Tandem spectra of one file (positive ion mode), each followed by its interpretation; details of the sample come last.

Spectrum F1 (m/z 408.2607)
x:110.0714 | I:15 | id:C5H8N3+
x:116.0708 | I:9 | id:C5H10NO2+
x:120.0809 | I:38 | id:C8H10N+
x:136.0869 | I:6 | id:C7H10N3+
x:148.0606 | I:7 | id:C5H10NO4+
x:182.1177 | I:9 | id:C10H16NO2+
x:210.1128 | I:8 | id:C11H16NO3+
x:216.0769 | I:12 | id:C11H10N3O2+
x:231.1229 | I:18
x:234.1239 | I:100 | id:C12H16N3O2+
x:235.1275 | I:7
x:249.1712 | I:94 | id:C13H21N4O+
x:250.1752 | I:9
x:277.1664 | I:36 | id:C14H21N4O2+
x:295.1768 | I:37 | id:C14H23N4O3+
x:299.1607 | I:8
x:302.1600 | I:9
x:329.1495 | I:9
x:347.2086 | I:7 | id:C18H27N4O3+ (loss of C2H7NO)
x:372.1655 | I:10
x:373.1689 | I:9
x:408.2622 | I:14 | id:C20H34N5O4+ precursor
Annotation: Ion formula probably C20H34N5O4+. Confidence 0.53. Retention time: 2.8 min.

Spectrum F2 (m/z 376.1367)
x:102.0550 | I:2
x:116.0707 | I:2
x:148.0605 | I:3
x:233.1654 | I:2
x:262.1053 | I:100 | id:C12H17NNaO4+
x:263.1087 | I:9
x:263.1387 | I:2
x:376.1370 | I:79 | id:C17H23NNaO7+ precursor
Annotation: Ion formula probably C17H23NNaO7+. Confidence 0.67. Retention time: 2.9 min.

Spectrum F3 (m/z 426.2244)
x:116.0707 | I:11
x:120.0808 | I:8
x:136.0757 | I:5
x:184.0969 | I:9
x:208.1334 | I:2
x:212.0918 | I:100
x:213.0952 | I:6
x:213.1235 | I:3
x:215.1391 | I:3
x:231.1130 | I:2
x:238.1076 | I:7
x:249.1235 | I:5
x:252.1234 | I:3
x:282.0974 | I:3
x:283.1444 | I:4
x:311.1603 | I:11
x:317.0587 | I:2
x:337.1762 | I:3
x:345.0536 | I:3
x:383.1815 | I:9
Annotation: Fragments with one fitting formula: 136.0757 C8H10NO+, 120.0808 C8H10N+, 116.0707 C5H10NO2+. Tentative formulas, best first: C20H32N3O7+ (94% of fragment height). Retention time: 2.9 min.

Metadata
Organism or sample type: Pseudomonas sp. GM74
Acquired on: Q Exactive
Preparation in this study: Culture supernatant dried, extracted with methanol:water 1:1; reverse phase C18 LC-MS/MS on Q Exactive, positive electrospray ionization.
Material: culture supernatant
Method: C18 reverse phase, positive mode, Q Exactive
Medium: R2A
Strain: Pseudomonas sp. GM74
Extract: methanol-water (1:1)
Project: Populus trees 153 microbial isolates
